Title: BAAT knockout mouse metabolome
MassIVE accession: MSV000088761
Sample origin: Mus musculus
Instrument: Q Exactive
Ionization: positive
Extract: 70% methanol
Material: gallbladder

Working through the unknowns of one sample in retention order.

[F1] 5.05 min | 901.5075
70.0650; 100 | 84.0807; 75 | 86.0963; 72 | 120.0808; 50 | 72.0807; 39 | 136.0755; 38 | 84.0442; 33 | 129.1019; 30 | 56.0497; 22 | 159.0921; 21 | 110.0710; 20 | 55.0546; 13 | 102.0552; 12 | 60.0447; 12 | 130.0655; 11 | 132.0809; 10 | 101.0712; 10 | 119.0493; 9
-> Low-mass fragments fit 159.0921 C10H11N2+, 136.0755 C8H10NO+, 132.0809 C9H10N+, 130.0655 C9H8N+, 129.1019 C6H13N2O+, 120.0808 C8H10N+, 110.0710 C5H8N3+, 102.0552 C4H8NO2+, 101.0712 C4H9N2O+, 86.0963 C5H12N+, 84.0807 C5H10N+, 84.0442 C4H6NO+, 72.0807 C4H10N+, 70.0650 C4H8N+, 60.0447 C2H6NO+, 56.0497 C3H6N+, 55.0546 C4H7+.

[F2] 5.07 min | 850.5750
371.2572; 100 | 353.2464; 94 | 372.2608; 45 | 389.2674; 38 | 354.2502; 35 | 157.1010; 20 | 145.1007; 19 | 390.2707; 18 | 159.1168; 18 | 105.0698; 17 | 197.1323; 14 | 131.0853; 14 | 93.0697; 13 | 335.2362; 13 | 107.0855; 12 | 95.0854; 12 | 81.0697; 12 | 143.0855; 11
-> Low-mass fragments fit 159.1168 C12H15+, 157.1010 C12H13+, 145.1007 C11H13+, 143.0855 C11H11+, 131.0853 C10H11+, 107.0855 C8H11+, 105.0698 C8H9+, 95.0854 C7H11+, 93.0697 C7H9+, 81.0697 C6H9+.

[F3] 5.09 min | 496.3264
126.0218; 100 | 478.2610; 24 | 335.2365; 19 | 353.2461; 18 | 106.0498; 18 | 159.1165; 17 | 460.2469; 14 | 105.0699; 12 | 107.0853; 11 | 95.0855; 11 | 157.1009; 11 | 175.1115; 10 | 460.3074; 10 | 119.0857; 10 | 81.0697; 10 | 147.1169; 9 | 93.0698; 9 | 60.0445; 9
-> Tentative composition C27H46NO7+.

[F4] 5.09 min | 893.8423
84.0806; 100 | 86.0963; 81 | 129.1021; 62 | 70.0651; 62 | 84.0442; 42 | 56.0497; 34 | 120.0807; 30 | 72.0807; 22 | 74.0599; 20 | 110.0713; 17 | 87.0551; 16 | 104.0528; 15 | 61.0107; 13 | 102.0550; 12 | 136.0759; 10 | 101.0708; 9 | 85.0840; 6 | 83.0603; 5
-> Low-mass fragments fit 136.0759 C8H10NO+, 129.1021 C6H13N2O+, 120.0807 C8H10N+, 110.0713 C5H8N3+, 102.0550 C4H8NO2+, 101.0708 C4H9N2O+, 87.0551 C3H7N2O+, 86.0963 C5H12N+, 84.0806 C5H10N+, 84.0442 C4H6NO+, 83.0603 C4H7N2+, 74.0599 C3H8NO+, 72.0807 C4H10N+, 70.0651 C4H8N+, 56.0497 C3H6N+.

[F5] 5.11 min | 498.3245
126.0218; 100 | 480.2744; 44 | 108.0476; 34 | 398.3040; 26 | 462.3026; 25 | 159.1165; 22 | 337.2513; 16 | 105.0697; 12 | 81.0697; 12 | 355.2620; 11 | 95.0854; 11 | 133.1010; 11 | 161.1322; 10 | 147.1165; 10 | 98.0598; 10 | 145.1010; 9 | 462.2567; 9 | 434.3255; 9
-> C27H48NO5S+; most likely C27H47NO5S as [M+H]+. No structure assigned. Class: Steroids and steroid derivatives.
Peaks:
  81.0697 C6H9+
  95.0854 C7H11+
  98.0598 C5H8NO+
  105.0697 C8H9+
  108.0476 C3H10NOS+
  126.0218 C2H8NO3S+
  133.1010 C10H13+
  145.1010 C11H13+
  147.1165 C11H15+
  159.1165 C12H15+
  161.1322 C12H17+
  337.2513 C24H33O+
  355.2620 C24H35O2+
  398.3040 C26H40NO2+
  434.3255 C26H44NO4+ (CH4OS lost)
  462.3026 C27H44NO3S+ (2 H2O lost)
Ranked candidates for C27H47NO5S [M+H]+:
  CC(CCC(=O)NCCS(C)=O)C1CCC2C3C(O)C(O)C4CC(O)CCC4(C)C3CCC12C (in silico) (0.17)
  CC(CCC(=O)NCCS(C)=O)C1CCC2C3C(O)CC4CC(O)CCC4(C)C3CC(O)C12C (0.05)
  other (0.78)

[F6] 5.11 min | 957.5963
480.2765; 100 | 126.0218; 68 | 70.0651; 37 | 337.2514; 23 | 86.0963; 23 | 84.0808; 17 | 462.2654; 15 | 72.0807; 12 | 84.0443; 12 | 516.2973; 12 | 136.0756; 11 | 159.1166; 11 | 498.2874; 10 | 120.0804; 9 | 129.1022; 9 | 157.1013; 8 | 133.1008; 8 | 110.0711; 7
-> Low-mass fragments fit 159.1166 C12H15+, 157.1013 C12H13+, 136.0756 C8H10NO+, 133.1008 C10H13+, 129.1022 C6H13N2O+, 120.0804 C8H10N+, 110.0711 C5H8N3+, 86.0963 C5H12N+, 84.0808 C5H10N+, 84.0443 C4H6NO+, 72.0807 C4H10N+, 70.0651 C4H8N+.

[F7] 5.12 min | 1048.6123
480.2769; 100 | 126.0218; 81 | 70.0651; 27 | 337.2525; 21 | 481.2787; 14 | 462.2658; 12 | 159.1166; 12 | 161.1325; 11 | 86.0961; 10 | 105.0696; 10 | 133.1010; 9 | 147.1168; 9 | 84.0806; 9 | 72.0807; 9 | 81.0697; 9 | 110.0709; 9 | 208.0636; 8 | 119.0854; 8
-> Tentative composition C52H94N3O14S2+. This ion alone may not settle the call.
Peaks:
  70.0651 C4H8N+
  72.0807 C4H10N+
  81.0697 C6H9+
  84.0806 C5H10N+
  86.0961 C5H12N+
  105.0696 C8H9+
  110.0709 C5H8N3+
  119.0854 C9H11+
  126.0218 C2H8NO3S+
  133.1010 C10H13+
  147.1168 C11H15+
  159.1166 C12H15+
  161.1325 C12H17+
  208.0636 C7H14NO4S+
  480.2769 C26H42NO5S+

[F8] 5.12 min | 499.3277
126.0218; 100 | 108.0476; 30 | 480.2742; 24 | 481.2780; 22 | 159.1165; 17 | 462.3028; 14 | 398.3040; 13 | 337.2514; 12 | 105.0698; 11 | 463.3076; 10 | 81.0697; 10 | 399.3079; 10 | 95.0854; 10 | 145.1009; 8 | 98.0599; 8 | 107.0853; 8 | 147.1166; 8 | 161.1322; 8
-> C27H48NO5S+; most likely C27H47NO5S as [M+H]+. No structure assigned. What was isolated is the M+1 isotope of that ion.

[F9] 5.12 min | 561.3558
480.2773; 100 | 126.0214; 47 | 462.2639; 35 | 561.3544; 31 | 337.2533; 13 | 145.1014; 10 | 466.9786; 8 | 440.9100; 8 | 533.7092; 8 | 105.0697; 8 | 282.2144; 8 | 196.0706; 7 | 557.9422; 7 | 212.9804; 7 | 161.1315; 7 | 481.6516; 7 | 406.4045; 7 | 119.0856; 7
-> Tentative composition C28H53N2O7S+.
Peaks:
  105.0697 C8H9+
  119.0856 C9H11+
  126.0214 C2H8NO3S+
  145.1014 C11H13+
  161.1315 C12H17+
  212.9804 C3H5N2O7S+
  406.4045 C27H52NO+
  480.2773 C26H42NO5S+ (C2H11NO2 lost)
  561.3544 precursor

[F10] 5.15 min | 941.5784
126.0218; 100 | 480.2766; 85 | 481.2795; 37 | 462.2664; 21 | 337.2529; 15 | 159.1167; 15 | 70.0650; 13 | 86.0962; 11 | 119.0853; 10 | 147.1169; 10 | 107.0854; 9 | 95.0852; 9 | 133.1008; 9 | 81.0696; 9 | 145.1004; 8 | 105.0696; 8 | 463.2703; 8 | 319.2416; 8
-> Low-mass fragments fit 159.1167 C12H15+, 147.1169 C11H15+, 145.1004 C11H13+, 133.1008 C10H13+, 119.0853 C9H11+, 107.0854 C8H11+, 105.0696 C8H9+, 95.0852 C7H11+, 86.0962 C5H12N+, 81.0696 C6H9+, 70.0650 C4H8N+.

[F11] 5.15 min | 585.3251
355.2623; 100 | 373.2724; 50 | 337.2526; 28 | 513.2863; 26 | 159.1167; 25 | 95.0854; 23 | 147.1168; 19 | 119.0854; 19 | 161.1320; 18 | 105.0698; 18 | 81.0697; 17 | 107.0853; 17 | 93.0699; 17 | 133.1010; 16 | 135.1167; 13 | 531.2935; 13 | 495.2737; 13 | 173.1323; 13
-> Tentatively hyocholoyl-24-O-(beta-glucuronate), CC(CCC(=O)OC1OC(C(=O)O)C(O)C(O)C1O)C1CCC2C3C(O)C(O)C4CC(O)CCC4(C)C3CCC12C or a related isomer (C30H48O11, [M+H]+).
Peaks:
  81.0697 C6H9+
  93.0699 C7H9+
  95.0854 C7H11+
  105.0698 C8H9+
  107.0853 C8H11+
  119.0854 C9H11+
  133.1010 C10H13+
  135.1167 C10H15+
  147.1168 C11H15+
  159.1167 C12H15+
  161.1320 C12H17+
  173.1323 C13H17+
  355.2623 C24H35O2+
  373.2724 C24H37O3+
  495.2737 C30H39O6+ (H10O5 lost)
  531.2935 C30H43O8+ (3 H2O lost)
Ranked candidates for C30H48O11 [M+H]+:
  hyocholoyl-24-O-(beta-glucuronate), CC(CCC(=O)OC1OC(C(=O)O)C(O)C(O)C1O)C1CCC2C3C(O)C(O)C4CC(O)CCC4(C)C3CCC12C (0.39)
  other (0.61)

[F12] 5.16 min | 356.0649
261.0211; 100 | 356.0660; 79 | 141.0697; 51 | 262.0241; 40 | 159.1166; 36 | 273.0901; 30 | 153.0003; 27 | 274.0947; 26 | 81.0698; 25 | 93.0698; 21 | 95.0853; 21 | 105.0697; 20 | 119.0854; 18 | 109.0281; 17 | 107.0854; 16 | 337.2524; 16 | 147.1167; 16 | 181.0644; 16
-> Low-mass fragments fit 147.1167 C11H15+, 141.0697 C11H9+, 119.0854 C9H11+, 109.0281 C6H5O2+, 107.0854 C8H11+, 105.0697 C8H9+, 95.0853 C7H11+, 93.0698 C7H9+, 81.0698 C6H9+.

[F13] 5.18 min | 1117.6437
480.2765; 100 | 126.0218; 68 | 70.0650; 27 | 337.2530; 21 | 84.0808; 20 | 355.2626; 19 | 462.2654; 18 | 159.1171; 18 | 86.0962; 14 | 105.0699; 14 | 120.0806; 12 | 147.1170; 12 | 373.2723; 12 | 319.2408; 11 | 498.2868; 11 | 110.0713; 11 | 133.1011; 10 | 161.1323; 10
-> Low-mass fragments fit 161.1323 C12H17+, 159.1171 C12H15+, 147.1170 C11H15+, 133.1011 C10H13+, 120.0806 C8H10N+, 110.0713 C5H8N3+, 105.0699 C8H9+, 86.0962 C5H12N+, 84.0808 C5H10N+, 70.0650 C4H8N+.

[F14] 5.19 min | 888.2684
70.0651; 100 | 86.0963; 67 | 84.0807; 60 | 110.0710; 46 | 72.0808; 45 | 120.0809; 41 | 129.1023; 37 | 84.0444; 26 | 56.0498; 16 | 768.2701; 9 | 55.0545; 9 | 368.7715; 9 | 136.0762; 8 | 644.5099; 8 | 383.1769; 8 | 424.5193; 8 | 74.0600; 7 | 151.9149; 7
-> Low-mass fragments fit 129.1023 C6H13N2O+, 120.0809 C8H10N+, 110.0710 C5H8N3+, 86.0963 C5H12N+, 84.0807 C5H10N+, 84.0444 C4H6NO+, 74.0600 C3H8NO+, 72.0808 C4H10N+, 70.0651 C4H8N+, 56.0498 C3H6N+, 55.0545 C4H7+.

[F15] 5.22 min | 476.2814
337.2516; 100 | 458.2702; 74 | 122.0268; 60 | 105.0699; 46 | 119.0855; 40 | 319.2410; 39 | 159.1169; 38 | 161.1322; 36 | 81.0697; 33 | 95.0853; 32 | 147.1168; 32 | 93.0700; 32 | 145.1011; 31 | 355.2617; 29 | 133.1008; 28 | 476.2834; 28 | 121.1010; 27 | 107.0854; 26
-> [M+H-2H2O]+ of C27H45NO6S; best candidate, uncertain: Cys-CA, CC(CCC(=O)NC(CS)C(=O)O)C1CCC2C3C(O)CC4CC(O)CCC4(C)C3CC(O)C12C.
Peaks:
  81.0697 C6H9+
  93.0700 C7H9+
  95.0853 C7H11+
  105.0699 C8H9+
  107.0854 C8H11+
  119.0855 C9H11+
  121.1010 C9H13+
  122.0268 C3H8NO2S+
  133.1008 C10H13+
  145.1011 C11H13+
  147.1168 C11H15+
  159.1169 C12H15+
  161.1322 C12H17+
  319.2410 C24H31+
  337.2516 C24H33O+
  355.2617 C24H35O2+
  458.2702 C27H40NO3S+ (H2O lost)
  476.2834 precursor
Ranked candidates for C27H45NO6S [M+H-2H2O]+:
  Cys-CA, CC(CCC(=O)NC(CS)C(=O)O)C1CCC2C3C(O)CC4CC(O)CCC4(C)C3CC(O)C12C (0.58)
  other (0.42)

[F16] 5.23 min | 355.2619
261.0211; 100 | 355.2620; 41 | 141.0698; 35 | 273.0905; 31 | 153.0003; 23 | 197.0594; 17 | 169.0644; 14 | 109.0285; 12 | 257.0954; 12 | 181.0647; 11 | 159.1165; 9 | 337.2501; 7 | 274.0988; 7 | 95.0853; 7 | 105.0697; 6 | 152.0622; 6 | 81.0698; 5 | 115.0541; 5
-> Tentative composition C24H35O2+. A better scan would help confirm this.

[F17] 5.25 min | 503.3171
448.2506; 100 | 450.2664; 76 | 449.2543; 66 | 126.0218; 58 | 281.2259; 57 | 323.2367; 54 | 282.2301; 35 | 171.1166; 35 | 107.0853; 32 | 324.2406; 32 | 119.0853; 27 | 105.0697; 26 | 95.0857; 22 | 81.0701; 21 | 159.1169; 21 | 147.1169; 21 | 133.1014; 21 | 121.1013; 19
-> Low-mass fragments fit 171.1166 C13H15+, 159.1169 C12H15+, 147.1169 C11H15+, 133.1014 C10H13+, 121.1013 C9H13+, 119.0853 C9H11+, 107.0853 C8H11+, 105.0697 C8H9+, 95.0857 C7H11+, 81.0701 C6H9+.

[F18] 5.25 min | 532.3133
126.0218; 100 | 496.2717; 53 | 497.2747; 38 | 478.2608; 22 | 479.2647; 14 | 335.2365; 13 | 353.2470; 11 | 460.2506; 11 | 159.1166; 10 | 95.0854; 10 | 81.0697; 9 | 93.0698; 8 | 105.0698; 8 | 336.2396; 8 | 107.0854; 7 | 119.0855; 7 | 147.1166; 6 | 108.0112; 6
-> C26H47N2O7S+; most likely C26H43NO7S as [M+NH4]+. No structure assigned. Class: Steroids and steroid derivatives. What was isolated is the M+1 isotope of that ion.

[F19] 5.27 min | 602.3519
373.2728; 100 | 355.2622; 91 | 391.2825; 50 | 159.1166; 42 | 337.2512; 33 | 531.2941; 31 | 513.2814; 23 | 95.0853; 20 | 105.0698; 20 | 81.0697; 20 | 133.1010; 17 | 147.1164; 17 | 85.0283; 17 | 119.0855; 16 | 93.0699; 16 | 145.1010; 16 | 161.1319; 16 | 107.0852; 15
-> Tentatively hyocholoyl-24-O-(beta-glucuronate), CC(CCC(=O)OC1OC(C(=O)O)C(O)C(O)C1O)C1CCC2C3C(O)C(O)C4CC(O)CCC4(C)C3CCC12C or a related isomer (C30H48O11, [M+NH4]+). Class: Steroids and steroid derivatives.
Peaks:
  81.0697 C6H9+
  85.0283 C4H5O2+
  93.0699 C7H9+
  95.0853 C7H11+
  105.0698 C8H9+
  107.0852 C8H11+
  119.0855 C9H11+
  133.1010 C10H13+
  145.1010 C11H13+
  147.1164 C11H15+
  159.1166 C12H15+
  161.1319 C12H17+
  373.2728 C24H37O3+
  391.2825 C24H39O4+
  531.2941 C30H43O8+ (H9NO3 lost)
Ranked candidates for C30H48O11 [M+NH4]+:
  hyocholoyl-24-O-(beta-glucuronate), CC(CCC(=O)OC1OC(C(=O)O)C(O)C(O)C1O)C1CCC2C3C(O)C(O)C4CC(O)CCC4(C)C3CCC12C (0.09)
  CC(CCC(=O)O)C1CCC2C3C(OC4OC(C(=O)O)C(O)C(O)C4O)C(O)C4CC(O)CCC4(C)C3CCC12C (0.04)
  other (0.87)

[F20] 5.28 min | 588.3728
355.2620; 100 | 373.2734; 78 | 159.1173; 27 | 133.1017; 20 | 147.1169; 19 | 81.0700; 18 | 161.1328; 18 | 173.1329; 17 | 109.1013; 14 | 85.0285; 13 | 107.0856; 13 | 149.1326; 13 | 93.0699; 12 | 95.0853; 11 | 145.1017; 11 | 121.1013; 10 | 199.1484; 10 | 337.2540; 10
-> C30H54NO10+; most likely C30H50O10 as [M+NH4]+. No structure assigned. Class: Steroids and steroid derivatives.
Peaks:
  81.0700 C6H9+
  85.0285 C4H5O2+
  93.0699 C7H9+
  95.0853 C7H11+
  107.0856 C8H11+
  109.1013 C8H13+
  121.1013 C9H13+
  133.1017 C10H13+
  145.1017 C11H13+
  147.1169 C11H15+
  149.1326 C11H17+
  159.1173 C12H15+
  161.1328 C12H17+
  173.1329 C13H17+
  199.1484 C15H19+
Ranked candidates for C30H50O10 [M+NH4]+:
  CC(CCC(=O)O)C1CCC2C3C(O)C(O)C4CC(OC5OC(CO)C(O)C(O)C5O)CCC4(C)C3CCC12C (0.16)
  CC(CCC(=O)O)C1CCC2C3C(O)C(OC4OC(CO)C(O)C(O)C4O)C4CC(O)CCC4(C)C3CCC12C (in silico) (0.07)
  other (0.77)

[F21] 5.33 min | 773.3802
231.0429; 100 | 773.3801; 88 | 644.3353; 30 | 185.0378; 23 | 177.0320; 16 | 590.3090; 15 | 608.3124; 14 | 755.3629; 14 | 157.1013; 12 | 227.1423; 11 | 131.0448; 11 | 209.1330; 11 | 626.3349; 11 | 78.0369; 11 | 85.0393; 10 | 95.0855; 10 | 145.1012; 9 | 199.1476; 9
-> Low-mass fragments fit 157.1013 C12H13+, 145.1012 C11H13+, 95.0855 C7H11+, 85.0393 C3H5N2O+.

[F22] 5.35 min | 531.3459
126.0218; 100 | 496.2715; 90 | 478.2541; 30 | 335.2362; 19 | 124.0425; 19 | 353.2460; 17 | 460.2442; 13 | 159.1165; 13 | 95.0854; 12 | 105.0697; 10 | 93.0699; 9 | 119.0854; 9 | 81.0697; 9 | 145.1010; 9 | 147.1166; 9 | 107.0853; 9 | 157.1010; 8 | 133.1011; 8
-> Tentative composition C27H51N2O6S+.
Peaks:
  81.0697 C6H9+
  93.0699 C7H9+
  95.0854 C7H11+
  105.0697 C8H9+
  107.0853 C8H11+
  119.0854 C9H11+
  124.0425 C3H10NO2S+
  126.0218 C2H8NO3S+
  133.1011 C10H13+
  145.1010 C11H13+
  147.1166 C11H15+
  157.1010 C12H13+
  159.1165 C12H15+
Ranked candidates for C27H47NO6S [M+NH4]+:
  CC(CCC(=O)NCCS(=O)(=O)O)C1CCC2C3C(CCC12C)C1(C)CCC(O)CC1CC3(C)O (0.28)
  CC(CCC(=O)NCCS(=O)(=O)O)C1CCC2C3CCC4CC(O)CC(C)C4(C)C3CC(O)C12C (0.10)
  CC(CCC(=O)NCCS(=O)(=O)O)C1CCC2C3C(O)C(C)C4CC(O)CCC4(C)C3CCC12C (0.09)
  CC(CCC(=O)NCCS(=O)(=O)O)C1CCC2C3C(O)CC4(C)CC(O)CCC4(C)C3CCC12C (0.03)
  other (0.50)

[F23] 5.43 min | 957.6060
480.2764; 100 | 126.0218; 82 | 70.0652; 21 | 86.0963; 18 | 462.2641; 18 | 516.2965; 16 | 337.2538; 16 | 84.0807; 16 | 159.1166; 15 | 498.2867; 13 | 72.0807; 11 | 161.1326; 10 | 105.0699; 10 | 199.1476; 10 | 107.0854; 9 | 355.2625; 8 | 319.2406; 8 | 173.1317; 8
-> Low-mass fragments fit 173.1317 C13H17+, 161.1326 C12H17+, 159.1166 C12H15+, 107.0854 C8H11+, 105.0699 C8H9+, 86.0963 C5H12N+, 84.0807 C5H10N+, 72.0807 C4H10N+, 70.0652 C4H8N+.

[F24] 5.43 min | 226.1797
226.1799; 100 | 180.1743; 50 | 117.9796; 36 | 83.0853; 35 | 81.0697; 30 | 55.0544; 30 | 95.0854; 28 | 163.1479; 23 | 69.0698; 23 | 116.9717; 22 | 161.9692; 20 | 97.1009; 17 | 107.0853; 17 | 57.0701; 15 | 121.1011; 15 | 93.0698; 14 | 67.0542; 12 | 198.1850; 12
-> Tentative composition C13H24NO2+.
Peaks:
  55.0544 C4H7+
  57.0701 C4H9+
  67.0542 C5H7+
  69.0698 C5H9+
  81.0697 C6H9+
  83.0853 C6H11+
  93.0698 C7H9+
  95.0854 C7H11+
  97.1009 C7H13+
  107.0853 C8H11+
  121.1011 C9H13+
  163.1479 C12H19+ (CH5NO2 lost)
  180.1743 C12H22N+ (CH2O2 lost)
  198.1850 C12H24NO+ (CO lost)
  226.1799 precursor

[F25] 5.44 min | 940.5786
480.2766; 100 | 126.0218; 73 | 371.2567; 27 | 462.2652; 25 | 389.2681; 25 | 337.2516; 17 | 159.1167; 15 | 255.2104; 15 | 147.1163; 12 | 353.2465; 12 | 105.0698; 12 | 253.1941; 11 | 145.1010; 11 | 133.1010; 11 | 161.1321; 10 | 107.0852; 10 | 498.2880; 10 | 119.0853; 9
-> Low-mass fragments fit 161.1321 C12H17+, 159.1167 C12H15+, 147.1163 C11H15+, 145.1010 C11H13+, 133.1010 C10H13+, 119.0853 C9H11+, 107.0852 C8H11+, 105.0698 C8H9+.
